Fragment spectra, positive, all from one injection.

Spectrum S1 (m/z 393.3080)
m/z 57.0701;0.032 C4H9+, 71.0855;0.045 C5H11+, 123.0414;0.050 C5H8NaO2+, 125.0959;0.031 C8H13O+, 126.0524;0.413 C4H9NNaO2+, 149.0231;0.155, 150.0265;0.092, 227.1268;0.031, 268.2632;0.172 C17H34NO+ (C4H8NNaO2 lost), 290.2451;0.337 C17H33NNaO+ (C4H9NO2 lost), 291.2485;0.038, 335.3028;0.387 C19H40N2NaO+ (C2H2O2 lost), 336.3060;0.058, 393.3083;1.000 precursor
-> [M+Na]+ of C21H42N2O3; a weak lead is Myristamidopropyl betaine, CCCCCCCCCCCCCC(=O)NCCC[N+](C)(C)CC(=O)[O-] or something close to it. Class: Carboxylic acids and derivatives. (p = 0.69). tR 5.8 min.
Candidates for C21H42N2O3 [M+Na]+, with the chance of each: 0.69 Myristamidopropyl betaine, CCCCCCCCCCCCCC(=O)NCCC[N+](C)(C)CC(=O)[O-]; 0.31 not listed

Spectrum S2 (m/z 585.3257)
m/z 55.0545;0.175 C4H7+, 83.0854;0.215 C6H11+, 97.1011;0.732 C7H13+, 107.0854;0.213 C8H11+, 125.0959;1.000 C8H13O+, 153.0908;0.447 C9H13O2+, 171.1013;0.170 C9H15O3+, 189.1119;0.992 C9H17O4+, 227.1274;0.744 C12H19O4+, 245.1380;0.188 C12H21O5+, 379.2110;0.158 C21H31O6+, 397.2215;0.570 C21H33O7+ (C9H16O4 lost), 567.3156;0.163 C30H47O10+ (H2O lost), 585.3265;0.262 precursor
-> Best ion formula, uncertain: C30H49O11+. (p = 0.88). tR 5.8 min.

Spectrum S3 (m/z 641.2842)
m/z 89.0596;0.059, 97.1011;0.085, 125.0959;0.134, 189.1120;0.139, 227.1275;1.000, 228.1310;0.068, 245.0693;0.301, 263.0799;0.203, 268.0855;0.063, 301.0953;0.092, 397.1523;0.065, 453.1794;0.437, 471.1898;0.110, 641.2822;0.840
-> Formula candidates: C29H45N4O10S+ 0.09. Fragments with one fitting formula: 125.0959 C8H13O+, 97.1011 C7H13+, 89.0596 C4H9O2+. tR 5.8 min.

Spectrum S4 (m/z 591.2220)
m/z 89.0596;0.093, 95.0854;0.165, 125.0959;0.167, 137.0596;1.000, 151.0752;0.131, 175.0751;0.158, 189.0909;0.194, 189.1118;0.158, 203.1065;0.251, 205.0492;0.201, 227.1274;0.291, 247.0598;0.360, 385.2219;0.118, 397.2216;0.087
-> Formula candidates: C33H35O10+ 0.69. Top candidate: [M+H]+ of C33H34O10. If C33H35O10+: peaks explained: 247.0598 C13H11O5+, 227.1274 C12H19O4+, 205.0492 C11H9O4+, 203.1065 C13H15O2+, 189.1118 C9H17O4+, 189.0909 C12H13O2+, 175.0751 C11H11O2+, 151.0752 C9H11O2+, 137.0596 C8H9O2+, 125.0959 C8H13O+, 95.0854 C7H11+, 89.0596 C4H9O2+. tR 5.8 min.

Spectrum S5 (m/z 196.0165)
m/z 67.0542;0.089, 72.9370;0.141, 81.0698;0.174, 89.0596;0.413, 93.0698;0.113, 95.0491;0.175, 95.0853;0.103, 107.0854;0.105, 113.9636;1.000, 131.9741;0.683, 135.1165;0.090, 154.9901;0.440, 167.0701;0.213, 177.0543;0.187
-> Probably not a sample metabolite as such: iron adduct ion, FeC6H10N3O+. (p = 0.60). tR 5.8 min.

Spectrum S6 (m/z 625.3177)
m/z 55.0545;0.012 C4H7+, 83.0855;0.016 C6H11+, 89.0597;0.016 C4H9O2+, 97.1011;0.046 C7H13+, 107.0854;0.019 C8H11+, 125.0960;0.074 C8H13O+, 189.1121;0.064 C9H17O4+, 211.0939;0.245 C9H16NaO4+, 212.0971;0.013, 227.1275;0.121 C12H19O4+, 415.2326;0.012 C21H35O8+, 437.2139;0.297 C21H34NaO8+ (C9H16O4 lost), 438.2169;0.038, 625.3177;1.000 precursor
-> Best ion formula, uncertain: C30H50NaO12+. tR 5.8 min.

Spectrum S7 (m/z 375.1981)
m/z 57.0701;0.043 C4H9+, 155.0158;0.018 C7H7O2S+, 211.0784;0.081 C11H15O2S+ (C11H16O lost), 302.1331;0.010, 319.1358;0.043 C18H23O3S+ (C4H8 lost), 343.1719;0.041 C21H27O2S+ (CH4O lost), 358.1954;0.240 C22H30O2S+•, 359.1987;0.032, 375.1981;1.000 precursor
-> Ion C22H31O3S+, likely [M+H]+ of C22H30O3S; structure open. Class: Benzene and substituted derivatives. (p = 0.76). tR 5.8 min.
Candidates for C22H30O3S [M+H]+, with the chance of each: 0.36 Cc1cc(O)c(C(C)(C)C)cc1S(=O)c1cc(C(C)(C)C)c(O)cc1C; 0.18 Cc1cc(S(=O)c2cc(C)c(O)c(C(C)(C)C)c2)cc(C(C)(C)C)c1O; 0.46 not listed

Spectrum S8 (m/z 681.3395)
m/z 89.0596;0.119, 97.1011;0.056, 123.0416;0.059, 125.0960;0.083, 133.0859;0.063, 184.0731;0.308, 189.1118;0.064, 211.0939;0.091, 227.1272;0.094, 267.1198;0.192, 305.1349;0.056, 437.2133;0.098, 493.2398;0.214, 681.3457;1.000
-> Fragments with one fitting formula: 133.0859 C6H13O3+, 125.0960 C8H13O+, 97.1011 C7H13+, 89.0596 C4H9O2+. Often a marker: 133.0859 (polyethylene glycol unit), 89.0596 (polyethylene glycol unit); isomers are possible. tR 5.8 min.

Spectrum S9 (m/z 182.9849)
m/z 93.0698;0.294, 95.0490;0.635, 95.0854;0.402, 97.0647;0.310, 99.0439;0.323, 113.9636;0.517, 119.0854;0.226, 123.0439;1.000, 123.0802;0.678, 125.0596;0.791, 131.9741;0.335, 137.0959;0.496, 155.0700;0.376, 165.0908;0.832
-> Probably not a sample metabolite as such: iron adduct ion, FeC5H7N2O2+. This scan alone may not settle the call. (p = 0.92). tR 5.8 min.

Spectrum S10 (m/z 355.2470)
m/z 67.0543;0.255 C5H7+, 81.0698;0.382 C6H9+, 83.0854;0.190 C6H11+, 93.0697;0.238 C7H9+, 95.0854;0.451 C7H11+, 107.0855;0.288 C8H11+, 109.1011;0.280 C8H13+, 121.1011;0.370 C9H13+, 135.1166;0.380 C10H15+, 273.2204;0.198 C19H29O+ (CH6O4 lost), 291.2312;0.316 C19H31O2+ (CH2O2 + H2O lost), 301.2159;0.652 C20H29O2+ (3 H2O lost), 319.2261;1.000 C20H31O3+ (2 H2O lost), 337.2374;0.302 C20H33O4+ (H2O lost)
-> Ion C20H35O5+, likely [M+H]+ of C20H34O5; structure open. (p = 0.70). tR 5.9 min.

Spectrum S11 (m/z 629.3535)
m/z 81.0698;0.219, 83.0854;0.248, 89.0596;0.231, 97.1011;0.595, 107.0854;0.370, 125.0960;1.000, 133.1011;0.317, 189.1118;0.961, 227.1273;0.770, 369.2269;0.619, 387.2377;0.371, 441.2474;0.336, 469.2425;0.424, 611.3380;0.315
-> Formula candidates: C32H53O12+ 0.30. Fragments with one fitting formula: 133.1011 C10H13+, 125.0960 C8H13O+, 107.0854 C8H11+, 97.1011 C7H13+, 89.0596 C4H9O2+, 83.0854 C6H11+, 81.0698 C6H9+. Often a marker: 89.0596 (polyethylene glycol unit); isomers are possible. tR 5.9 min.

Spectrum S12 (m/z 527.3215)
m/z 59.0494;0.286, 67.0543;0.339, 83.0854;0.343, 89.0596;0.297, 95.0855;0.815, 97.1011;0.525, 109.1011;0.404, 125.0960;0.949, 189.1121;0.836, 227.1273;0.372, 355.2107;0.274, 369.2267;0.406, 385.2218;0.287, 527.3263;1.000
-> Formula candidates: C28H47O9+ 0.90. If C28H47O9+: fragment formulas: 385.2218 C20H33O7+, 369.2267 C20H33O6+, 355.2107 C19H31O6+, 227.1273 C12H19O4+, 189.1121 C9H17O4+, 125.0960 C8H13O+, 109.1011 C8H13+, 97.1011 C7H13+, 95.0855 C7H11+, 89.0596 C4H9O2+, 83.0854 C6H11+, 67.0543 C5H7+, 59.0494 C3H7O+. tR 5.9 min.

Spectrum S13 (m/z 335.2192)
m/z 71.0855;0.036 C5H11+, 81.0698;0.041 C6H9+, 85.0646;0.030 C5H9O+, 89.0595;0.044, 93.0698;0.055 C7H9+, 95.0853;0.060 C7H11+, 107.0854;0.037 C8H11+, 109.0647;0.035 C7H9O+, 109.1009;0.040 C8H13+, 119.0851;0.031 C9H11+, 121.1009;0.045 C9H13+, 125.0960;0.041 C8H13O+, 317.2094;0.046 C18H30NaO3+ (H2O lost), 335.2186;1.000 precursor
-> Best ion formula, uncertain: C18H32NaO4+. (p = 0.56). tR 5.9 min.

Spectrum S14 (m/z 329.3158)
m/z 268.2631;1.000 C17H34NO+ (C2H7NO lost), 269.2665;0.105, 329.3157;0.161 precursor
-> [M+H]+ of C19H40N2O2; probably N,N-dimethyl-3-(tetradecanoylamino)propan-1-amine oxide, CCCCCCCCCCCCCC(=O)NCCC[N+](C)(C)[O-] or a near isomer. Class: Fatty Acyls. (p = 0.72). tR 5.9 min.
Candidates for C19H40N2O2 [M+H]+, with the chance of each: 0.72 N,N-dimethyl-3-(tetradecanoylamino)propan-1-amine oxide, CCCCCCCCCCCCCC(=O)NCCC[N+](C)(C)[O-]; 0.28 not listed

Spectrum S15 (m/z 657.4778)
m/z 57.0337;0.109 C3H5O+, 59.0494;1.000 C3H7O+, 115.0752;0.082 C6H11O2+, 117.0908;0.398 C6H13O2+, 175.1327;0.138 C9H19O3+
-> Likely PPG (11), CC(O)COC(C)COC(C)COC(C)COC(C)COC(C)COC(C)COC(C)COC(C)COC(C)COC(C)CO (C33H68O12, [M+H]+). Class: Organooxygen compounds. (p = 0.74). tR 5.9 min.
Candidates for C33H68O12 [M+H]+, with the chance of each: 0.74 PPG (11), CC(O)COC(C)COC(C)COC(C)COC(C)COC(C)COC(C)COC(C)COC(C)COC(C)COC(C)CO; 0.26 not listed

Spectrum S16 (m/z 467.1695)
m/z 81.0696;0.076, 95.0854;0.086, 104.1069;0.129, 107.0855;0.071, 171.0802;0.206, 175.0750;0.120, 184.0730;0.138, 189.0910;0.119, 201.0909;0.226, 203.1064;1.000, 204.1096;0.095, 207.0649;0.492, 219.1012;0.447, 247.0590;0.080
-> Fragments with one fitting formula: 107.0855 C8H11+, 104.1069 C5H14NO+, 95.0854 C7H11+, 81.0696 C6H9+. tR 5.9 min.

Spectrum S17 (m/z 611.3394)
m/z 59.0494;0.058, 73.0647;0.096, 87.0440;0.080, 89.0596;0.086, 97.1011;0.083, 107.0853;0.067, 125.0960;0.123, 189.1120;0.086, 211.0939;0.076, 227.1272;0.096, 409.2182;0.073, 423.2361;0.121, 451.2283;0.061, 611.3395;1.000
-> Fragments with one fitting formula: 125.0960 C8H13O+, 107.0853 C8H11+, 97.1011 C7H13+, 89.0596 C4H9O2+, 87.0440 C4H7O2+, 73.0647 C4H9O+, 59.0494 C3H7O+. Often a marker: 89.0596 (polyethylene glycol unit); isomers are possible. tR 5.9 min.

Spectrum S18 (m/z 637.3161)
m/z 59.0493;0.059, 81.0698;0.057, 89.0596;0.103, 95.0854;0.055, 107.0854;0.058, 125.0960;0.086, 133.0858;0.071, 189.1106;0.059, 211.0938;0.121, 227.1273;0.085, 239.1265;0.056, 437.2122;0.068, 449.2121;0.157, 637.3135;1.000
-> Fragments with one fitting formula: 133.0858 C6H13O3+, 125.0960 C8H13O+, 107.0854 C8H11+, 95.0854 C7H11+, 89.0596 C4H9O2+, 81.0698 C6H9+, 59.0493 C3H7O+. Often a marker: 133.0858 (polyethylene glycol unit), 89.0596 (polyethylene glycol unit); isomers are possible. tR 5.9 min.

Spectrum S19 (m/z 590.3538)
m/z 83.0854;0.160 C6H11+, 95.0854;0.299 C7H11+, 97.1011;0.419 C7H13+, 125.0959;0.631 C8H13O+, 137.0595;0.271 C8H9O2+, 139.1116;0.145 C9H15O+, 189.1118;0.725 C9H17O4+, 203.1275;0.186 C10H19O4+, 227.1274;1.000 C12H19O4+, 245.1378;0.143 C12H21O5+, 385.2214;0.399 C20H33O7+, 397.2212;0.196 C21H33O7+ (C8H19NO4 lost), 415.2318;0.197 C21H35O8+ (C8H17NO3 lost), 555.3148;0.267 C29H47O10+ (H2O + NH3 lost)
-> Best ion formula, uncertain: C29H52NO11+. tR 5.9 min.

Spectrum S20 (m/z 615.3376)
m/z 89.0595;0.244 C4H9O2+, 95.0854;0.300 C7H11+, 97.1010;0.290 C7H13+, 107.0854;0.251 C8H11+, 109.1011;0.268 C8H13+, 125.0960;0.582 C8H13O+, 137.0959;0.366 C9H13O+, 189.1120;0.438 C9H17O4+, 213.1114;0.250 C11H17O4+, 227.1273;1.000 C12H19O4+, 239.1268;0.272 C13H19O4+, 409.2220;0.421 C22H33O7+, 427.2317;0.259 C22H35O8+ (C9H16O4 lost), 615.3454;0.429
-> Best ion formula, uncertain: C31H51O12+. This scan alone may not settle the call. (p = 0.87). tR 5.9 min.

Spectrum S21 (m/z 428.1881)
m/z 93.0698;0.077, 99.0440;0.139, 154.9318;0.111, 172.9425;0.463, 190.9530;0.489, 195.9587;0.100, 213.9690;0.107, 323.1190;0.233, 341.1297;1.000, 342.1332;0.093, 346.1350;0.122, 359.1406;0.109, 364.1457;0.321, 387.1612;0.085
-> Fragments with one fitting formula: 99.0440 C5H7O2+, 93.0698 C7H9+. tR 5.9 min.

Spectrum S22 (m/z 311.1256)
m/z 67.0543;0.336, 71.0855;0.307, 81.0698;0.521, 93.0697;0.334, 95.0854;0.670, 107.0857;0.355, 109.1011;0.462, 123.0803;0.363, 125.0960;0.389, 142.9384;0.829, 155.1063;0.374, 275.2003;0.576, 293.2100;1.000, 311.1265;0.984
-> Fragments with one fitting formula: 155.1063 C9H15O2+, 125.0960 C8H13O+, 123.0803 C8H11O+, 109.1011 C8H13+, 107.0857 C8H11+, 95.0854 C7H11+, 93.0697 C7H9+, 81.0698 C6H9+, 71.0855 C5H11+, 67.0543 C5H7+. tR 5.9 min.

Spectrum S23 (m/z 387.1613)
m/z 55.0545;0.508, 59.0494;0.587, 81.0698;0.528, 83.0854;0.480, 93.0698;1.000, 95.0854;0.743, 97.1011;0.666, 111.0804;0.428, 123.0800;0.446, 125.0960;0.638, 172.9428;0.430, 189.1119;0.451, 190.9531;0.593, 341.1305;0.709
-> Fragments with one fitting formula: 125.0960 C8H13O+, 123.0800 C8H11O+, 111.0804 C7H11O+, 97.1011 C7H13+, 95.0854 C7H11+, 93.0698 C7H9+, 83.0854 C6H11+, 81.0698 C6H9+, 59.0494 C3H7O+, 55.0545 C4H7+. tR 5.9 min.

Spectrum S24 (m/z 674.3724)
m/z 57.0338;0.121 C3H5O+, 59.0494;1.000 C3H7O+, 89.0596;0.128 C4H9O2+, 97.1011;0.252 C7H13+, 117.0909;0.436 C6H13O2+, 125.0960;0.402 C8H13O+, 175.1327;0.202 C9H19O3+, 189.1119;0.458 C9H17O4+, 227.1275;0.931 C12H19O4+, 397.2217;0.300 C21H33O7+, 415.2323;0.249 C21H35O8+, 451.2315;0.123 C24H35O8+, 469.2426;0.414 C24H37O9+, 639.3362;0.147 C33H51O12+ (H2O + NH3 lost)
-> Best ion formula, uncertain: C33H56NO13+. The call may need more than this one scan. (p = 0.52). tR 5.9 min.

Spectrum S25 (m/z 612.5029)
m/z 55.0545;0.122 C4H7+, 73.0647;1.000 C4H9O+, 89.0597;0.047, 125.0960;0.043 C8H13O+, 145.1221;0.180 C8H17O2+
-> Best ion formula, uncertain: C32H70NO9+. Another ion of the same compound would help confirm this. (p = 0.71). tR 5.9 min.

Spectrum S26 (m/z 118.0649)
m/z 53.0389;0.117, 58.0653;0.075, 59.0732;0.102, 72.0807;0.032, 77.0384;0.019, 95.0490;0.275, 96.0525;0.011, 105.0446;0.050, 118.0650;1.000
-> Best ion formula, uncertain: C8H8N+. tR 6.0 min.

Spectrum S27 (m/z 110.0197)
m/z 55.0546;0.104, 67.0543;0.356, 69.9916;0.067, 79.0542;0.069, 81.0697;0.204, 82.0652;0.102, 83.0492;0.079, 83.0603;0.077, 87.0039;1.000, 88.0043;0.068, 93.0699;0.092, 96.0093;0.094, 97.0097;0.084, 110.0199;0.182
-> No annotation. tR 6.0 min.

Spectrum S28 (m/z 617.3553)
m/z 97.1011;0.458 C7H13+, 121.1010;0.251 C9H13+, 125.0959;0.695 C8H13O+, 139.1116;0.334 C9H15O+, 153.0908;0.269 C9H13O2+, 189.1119;0.749 C9H17O4+, 203.1274;0.398 C10H19O4+, 227.1274;1.000 C12H19O4+, 241.1429;0.499 C13H21O4+, 397.2214;0.262 C21H33O7+, 411.2375;0.521 C22H35O7+, 415.2318;0.261 C21H35O8+, 429.2472;0.451 C22H37O8+ (C9H16O4 lost), 617.3607;0.476
-> Best ion formula, uncertain: C31H53O12+. tR 6.0 min.

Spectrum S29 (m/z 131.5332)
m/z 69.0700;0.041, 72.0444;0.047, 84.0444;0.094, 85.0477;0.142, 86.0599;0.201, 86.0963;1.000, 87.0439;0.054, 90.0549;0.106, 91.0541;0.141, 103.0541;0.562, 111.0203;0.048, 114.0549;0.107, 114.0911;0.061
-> No confident match or formula. tR 6.0 min.

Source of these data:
Source given for the study: built environment
Instrument: Q Exactive
This injection: material: wood surface swab; setting: office building; method: C18 positive ESI Q Exactive Plus; extract: 50% ethanol; surface location: couch_Rarmrest
Project: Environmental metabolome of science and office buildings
Keywords: built environment
